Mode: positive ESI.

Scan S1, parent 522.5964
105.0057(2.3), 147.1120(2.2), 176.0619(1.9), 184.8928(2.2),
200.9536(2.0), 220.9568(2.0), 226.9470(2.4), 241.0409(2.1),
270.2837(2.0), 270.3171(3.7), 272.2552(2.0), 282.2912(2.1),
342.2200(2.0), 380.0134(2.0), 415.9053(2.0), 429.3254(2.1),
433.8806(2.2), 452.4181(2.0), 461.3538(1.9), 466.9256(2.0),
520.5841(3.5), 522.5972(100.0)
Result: Ion formula C36H76N+; adduct and structure open. Retention 236 s.

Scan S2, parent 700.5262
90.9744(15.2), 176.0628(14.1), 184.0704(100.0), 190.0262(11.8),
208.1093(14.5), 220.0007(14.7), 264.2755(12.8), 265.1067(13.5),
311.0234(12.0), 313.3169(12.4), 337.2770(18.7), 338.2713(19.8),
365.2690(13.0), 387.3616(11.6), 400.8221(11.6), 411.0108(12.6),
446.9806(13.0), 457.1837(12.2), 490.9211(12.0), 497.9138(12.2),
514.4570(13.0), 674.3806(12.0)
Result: Best ion formula, uncertain: C39H75NO7P+. Retention 244 s.

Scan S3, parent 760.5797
81.0739(15.3), 86.0985(15.1), 121.0995(13.6), 123.1204(13.6),
137.1221(10.4), 146.9844(12.6) <C4H4O4P+>, 164.0128(12.4), 177.1160(10.4) <C11H15NO+•>,
184.0727(100.0) <C5H15NO4P+>, 190.0178(12.2), 201.1735(11.3), 206.8922(10.6),
339.2845(22.1), 340.2958(10.9), 349.9380(10.8), 357.0316(10.6),
451.4040(12.0), 542.8794(11.7), 553.8701(10.9), 573.4889(11.7),
683.7458(10.6), 757.5471(10.6)
Result: Tentatively the lipid PC 34:1 (C42H82NO8P, [M+H]+). Estimated probability 0.62. Retention 196 s.

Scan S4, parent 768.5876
133.0881(6.3), 184.0726(100.0) <C5H15NO4P+>, 185.0772(13.4), 185.1064(6.8),
186.0701(6.0), 194.9572(6.7), 195.0025(14.4), 211.0473(6.3),
299.0077(7.1), 318.0245(6.1), 326.9094(5.9), 339.2992(8.4),
359.2473(8.1), 388.2928(7.7), 402.8259(6.7), 406.8537(7.5),
482.2338(6.3), 559.5358(9.2), 565.5141(6.6), 577.5199(18.8) <C37H69O4+>,
627.5303(11.2), 706.4965(6.7)
Result: Best ion formula, uncertain: C44H83NO7P+. Estimated probability 0.80. Retention 204 s.

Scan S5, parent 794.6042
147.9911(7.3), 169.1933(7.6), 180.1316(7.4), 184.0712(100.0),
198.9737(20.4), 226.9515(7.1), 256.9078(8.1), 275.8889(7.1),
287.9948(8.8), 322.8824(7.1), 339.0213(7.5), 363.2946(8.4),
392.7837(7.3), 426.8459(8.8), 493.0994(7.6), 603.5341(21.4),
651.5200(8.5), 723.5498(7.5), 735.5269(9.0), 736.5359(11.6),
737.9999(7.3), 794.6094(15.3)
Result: Best ion formula, uncertain: C46H85NO7P+. This scan alone may not settle the call. Retention 212 s.

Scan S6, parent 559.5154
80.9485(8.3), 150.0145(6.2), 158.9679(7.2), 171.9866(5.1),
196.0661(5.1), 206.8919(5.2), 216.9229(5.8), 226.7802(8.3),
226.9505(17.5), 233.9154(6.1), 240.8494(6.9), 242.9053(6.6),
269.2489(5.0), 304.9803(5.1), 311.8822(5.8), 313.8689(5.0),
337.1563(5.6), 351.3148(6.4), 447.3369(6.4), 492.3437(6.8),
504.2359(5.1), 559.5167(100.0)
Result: Best ion formula, uncertain: C34H68N2NaO2+. This ion alone may not settle the call. Retention 202 s.

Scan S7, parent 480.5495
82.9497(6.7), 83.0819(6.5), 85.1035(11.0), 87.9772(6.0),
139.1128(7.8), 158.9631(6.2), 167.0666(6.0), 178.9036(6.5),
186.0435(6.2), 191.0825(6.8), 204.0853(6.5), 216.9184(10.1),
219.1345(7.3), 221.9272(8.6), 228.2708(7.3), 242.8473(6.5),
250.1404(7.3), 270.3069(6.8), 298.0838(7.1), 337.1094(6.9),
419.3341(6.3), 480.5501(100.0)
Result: Best ion formula, uncertain: C33H70N+. Retention 195 s.

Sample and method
Mass spectrometer: maXis
Method: C18 reversed-phase, positive ESI, maXis qTOF
Run type: blank
Dataset: Cross Sectional CF Sputum Samples
